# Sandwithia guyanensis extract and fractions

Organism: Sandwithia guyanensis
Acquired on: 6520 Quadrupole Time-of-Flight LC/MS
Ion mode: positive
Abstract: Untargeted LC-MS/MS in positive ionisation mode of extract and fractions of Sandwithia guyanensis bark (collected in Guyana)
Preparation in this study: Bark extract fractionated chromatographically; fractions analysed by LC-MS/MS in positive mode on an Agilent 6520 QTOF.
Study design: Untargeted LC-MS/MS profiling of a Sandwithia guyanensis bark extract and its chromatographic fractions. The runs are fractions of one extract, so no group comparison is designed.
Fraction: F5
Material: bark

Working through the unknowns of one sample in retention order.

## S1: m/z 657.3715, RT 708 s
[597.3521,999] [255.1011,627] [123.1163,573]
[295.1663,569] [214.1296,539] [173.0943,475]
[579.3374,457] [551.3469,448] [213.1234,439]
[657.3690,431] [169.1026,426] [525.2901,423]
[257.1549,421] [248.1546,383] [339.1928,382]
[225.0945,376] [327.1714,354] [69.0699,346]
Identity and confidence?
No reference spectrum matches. No formula scored well. Precursor loses C2H4O2 to 597.3521. Small ions: 123.1163 C9H15+, 69.0699 C5H9+.

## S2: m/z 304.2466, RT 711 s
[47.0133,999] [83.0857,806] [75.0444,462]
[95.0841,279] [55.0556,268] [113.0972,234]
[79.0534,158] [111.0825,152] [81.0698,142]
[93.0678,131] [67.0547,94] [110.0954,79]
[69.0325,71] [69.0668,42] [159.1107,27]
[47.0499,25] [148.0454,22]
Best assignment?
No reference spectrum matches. Candidate ion formulas, none certain: C16H34NO4+, score 0.62. Assuming C16H34NO4+: fragment formulas: 83.0857 C6H11+, 81.0698 C6H9+, 79.0534 C6H7+, 75.0444 C3H7O2+, 67.0547 C5H7+, 47.0133 CH3O2+.

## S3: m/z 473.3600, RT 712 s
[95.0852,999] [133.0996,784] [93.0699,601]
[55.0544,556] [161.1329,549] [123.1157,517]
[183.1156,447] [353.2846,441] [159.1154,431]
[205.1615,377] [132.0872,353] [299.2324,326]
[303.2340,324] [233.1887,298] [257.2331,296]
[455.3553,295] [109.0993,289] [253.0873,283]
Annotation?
The ion is C30H49O4+.

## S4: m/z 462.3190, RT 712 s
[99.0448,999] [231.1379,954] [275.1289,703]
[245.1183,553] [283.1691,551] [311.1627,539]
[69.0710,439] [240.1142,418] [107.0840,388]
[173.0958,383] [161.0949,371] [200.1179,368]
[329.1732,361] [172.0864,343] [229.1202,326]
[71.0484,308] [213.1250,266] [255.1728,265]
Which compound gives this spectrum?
Best ion formula, uncertain: C27H44NO5+.

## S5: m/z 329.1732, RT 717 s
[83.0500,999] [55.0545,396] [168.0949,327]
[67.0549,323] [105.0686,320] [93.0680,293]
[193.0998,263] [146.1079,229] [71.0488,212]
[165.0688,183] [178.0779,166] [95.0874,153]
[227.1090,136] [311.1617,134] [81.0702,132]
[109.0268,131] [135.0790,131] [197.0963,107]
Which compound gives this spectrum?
C20H25O4+; most likely C20H24O4 as [M+H]+. No structure assigned.

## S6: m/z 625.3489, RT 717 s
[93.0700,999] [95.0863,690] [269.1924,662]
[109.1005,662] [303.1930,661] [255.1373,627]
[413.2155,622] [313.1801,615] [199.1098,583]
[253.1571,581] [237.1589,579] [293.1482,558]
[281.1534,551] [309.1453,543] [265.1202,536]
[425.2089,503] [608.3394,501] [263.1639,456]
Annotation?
The ion at 313.1801 would be the monomer if this is a proton-bound dimer. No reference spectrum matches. No formula scored well. Small ions: 109.1005 C8H13+, 95.0863 C7H11+, 93.0700 C7H9+.

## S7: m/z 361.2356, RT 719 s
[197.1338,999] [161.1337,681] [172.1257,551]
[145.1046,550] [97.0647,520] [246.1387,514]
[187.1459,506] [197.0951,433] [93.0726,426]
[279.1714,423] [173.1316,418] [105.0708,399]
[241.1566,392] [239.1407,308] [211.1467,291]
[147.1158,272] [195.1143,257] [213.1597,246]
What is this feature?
Best ion formula, uncertain: C22H33O4+.

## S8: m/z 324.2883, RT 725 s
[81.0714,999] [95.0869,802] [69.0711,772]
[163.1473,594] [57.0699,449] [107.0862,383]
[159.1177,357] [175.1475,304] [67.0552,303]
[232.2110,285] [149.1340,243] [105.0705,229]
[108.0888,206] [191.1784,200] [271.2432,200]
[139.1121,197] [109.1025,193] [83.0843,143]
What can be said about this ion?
The ion is C20H38NO2+.

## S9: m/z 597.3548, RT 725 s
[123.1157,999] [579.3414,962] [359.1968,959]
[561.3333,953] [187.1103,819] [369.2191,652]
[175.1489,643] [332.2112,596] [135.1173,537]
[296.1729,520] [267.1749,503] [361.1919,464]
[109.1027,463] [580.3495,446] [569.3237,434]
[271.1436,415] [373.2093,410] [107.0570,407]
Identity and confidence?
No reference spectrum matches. No formula scored well. Small ions: 135.1173 C10H15+.

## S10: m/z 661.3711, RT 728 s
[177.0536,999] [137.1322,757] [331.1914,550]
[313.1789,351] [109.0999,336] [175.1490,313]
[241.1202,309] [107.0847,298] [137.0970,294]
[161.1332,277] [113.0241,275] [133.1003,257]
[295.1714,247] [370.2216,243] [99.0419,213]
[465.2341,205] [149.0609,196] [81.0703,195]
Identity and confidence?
Best ion formula, uncertain: C40H53O8+. This scan alone may not settle the call.

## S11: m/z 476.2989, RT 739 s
[231.1373,999](C15H19O2+) [331.1534,436](C19H23O5+ (loss of C8H19NO)) [99.0437,432](C5H7O2+)
[229.1218,336](C15H17O2+) [283.1685,333](C19H23O2+ (loss of C8H19NO4)) [271.1314,247]
[243.1375,244](C16H19O2+) [289.1438,225](C17H21O4+ (loss of C10H21NO2)) [311.1629,220]
[255.1734,155](C18H23O+) [329.1722,142] [175.1099,142]
[301.1780,140] [69.0698,139](C5H9+) [211.1110,138](C15H15O+)
[253.1207,136] [97.1007,134](C7H13+) [213.1283,126](C15H17O+)
Which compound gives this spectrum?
C27H42NO6+; most likely C27H38O6 as [M+NH4]+. No structure assigned.

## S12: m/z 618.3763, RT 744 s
[313.1801,999](C20H25O3+) [271.1705,837](C18H23O2+) [289.1793,499](C18H25O3+)
[177.0534,317] [295.1680,236](C20H23O2+) [137.0600,223](C8H9O2+)
[165.1289,179] [247.1303,172] [135.1174,167](C10H15+)
[229.1220,135](C15H17O2+) [123.1169,118](C9H15+) [191.0705,101](C11H11O3+)
[269.1543,96](C18H21O2+) [151.0743,94] [109.1009,89](C8H13+)
[137.1315,70] [123.0806,69](C8H11O+) [95.0847,67](C7H11+)
What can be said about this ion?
Best ion formula, uncertain: C38H52NO6+.

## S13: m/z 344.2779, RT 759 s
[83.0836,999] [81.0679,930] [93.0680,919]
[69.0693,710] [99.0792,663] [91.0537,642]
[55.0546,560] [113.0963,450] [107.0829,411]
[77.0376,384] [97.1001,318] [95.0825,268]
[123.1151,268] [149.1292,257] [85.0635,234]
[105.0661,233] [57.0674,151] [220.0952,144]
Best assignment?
The ion is C19H38NO4+. Much of the strong signal is not assigned to this ion.

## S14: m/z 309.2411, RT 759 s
[81.0703,999](C6H9+) [55.0542,948](C4H7+) [67.0544,690](C5H7+)
[93.0692,399](C7H9+) [95.0845,389] [69.0699,359](C5H9+)
[83.0859,346](C6H11+) [57.0704,183](C4H9+) [85.0638,174]
[133.0989,170] [57.0351,155] [71.0485,146](C4H7O+)
[121.1005,139] [235.1418,129] [135.1132,121]
[95.0472,112] [111.0780,99] [107.0836,96]
Which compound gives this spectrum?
Tentatively the lipid MG 16:2 (C19H34O4, [M+H-H2O]+).

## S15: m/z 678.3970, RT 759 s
[203.1069,999](C13H15O2+) [297.1843,406](C20H25O2+) [69.0696,342](C5H9+)
[217.0856,269](C13H13O3+) [121.1024,207] [203.0692,204]
[315.1933,198] [225.1261,181] [85.0646,181](C5H9O+)
[95.0840,168] [231.1026,164](C14H15O3+) [137.1337,144]
[213.1248,138] [294.1548,130](C12H24NO7+) [271.1702,129](C18H23O2+)
[109.1016,128](C8H13+) [215.1028,126] [264.1445,126](C11H22NO6+)
Annotation?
Best ion formula, uncertain: C40H56NO8+. Another ion of the same compound would help confirm this.
